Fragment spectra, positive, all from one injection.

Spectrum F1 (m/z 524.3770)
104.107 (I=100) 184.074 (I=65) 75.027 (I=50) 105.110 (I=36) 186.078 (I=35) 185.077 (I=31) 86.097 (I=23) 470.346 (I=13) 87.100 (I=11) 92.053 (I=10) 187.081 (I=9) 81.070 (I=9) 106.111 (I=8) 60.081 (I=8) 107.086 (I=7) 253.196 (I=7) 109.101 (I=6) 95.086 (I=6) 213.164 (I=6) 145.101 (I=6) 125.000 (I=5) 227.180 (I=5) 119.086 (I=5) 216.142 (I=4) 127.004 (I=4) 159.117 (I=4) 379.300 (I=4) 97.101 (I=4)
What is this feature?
Mass differences fit 3 H2O to 470.346. By mass alone: 145.101 C11H13+, 109.101 C8H13+, 107.086 C8H11+, 104.107 C5H14NO+, 95.086 C7H11+, 86.097 C5H12N+, 81.070 C6H9+, 60.081 C3H10N+. Commonly read as 104.107 (choline), though other structures fit. Formula candidates: C30H54NO4S+, score 0.11. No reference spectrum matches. Retention 4.9 min.

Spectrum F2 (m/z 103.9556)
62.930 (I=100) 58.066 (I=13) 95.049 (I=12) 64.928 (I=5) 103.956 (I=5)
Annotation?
Formula: undetermined. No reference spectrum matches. Retention 4.9 min.

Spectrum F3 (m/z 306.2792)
306.280 (I=100)[precursor] 81.070 (I=21)[C6H9+] 95.086 (I=17)[C7H11+] 107.086 (I=11)[C8H11+ (loss of C12H25NO)] 199.169 (I=11) 123.081 (I=10)[C8H11O+ (loss of C12H25N)] 67.055 (I=10)[C5H7+] 109.101 (I=9)[C8H13+ (loss of C12H23NO)] 93.070 (I=9)[C7H9+] 69.070 (I=9)[C5H9+] 79.055 (I=9)[C6H7+] 275.201 (I=9) 147.117 (I=9)[C11H15+ (loss of C9H21NO)] 111.081 (I=9)[C7H11O+ (loss of C13H25N)] 133.101 (I=8)[C10H13+ (loss of C10H23NO)] 105.070 (I=8)[C8H9+] 121.101 (I=8) 109.065 (I=8)[C7H9O+ (loss of C13H27N)] 119.086 (I=7)[C9H11+ (loss of C11H25NO)] 97.065 (I=7)[C6H9O+] 91.054 (I=6)[C7H7+] 97.101 (I=6)[C7H13+] 145.101 (I=6)[C11H13+ (loss of C9H23NO)] 200.173 (I=6) 123.117 (I=6)[C9H15+ (loss of C11H21NO)] 135.117 (I=6)[C10H15+ (loss of C10H21NO)] 163.112 (I=6)[C11H15O+ (loss of C9H21N)] 55.055 (I=5)[C4H7+]
What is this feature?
Ion formula probably C20H36NO+. Retention 4.8 min.

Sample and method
Sample origin: Mus musculus
Mass spectrometer: Q Exactive
Preparation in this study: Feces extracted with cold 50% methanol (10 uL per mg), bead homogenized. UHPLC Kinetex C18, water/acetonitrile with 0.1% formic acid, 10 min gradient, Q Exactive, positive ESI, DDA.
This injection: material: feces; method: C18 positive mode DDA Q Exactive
Dataset: Maternal Infant Mouse Antibiotics
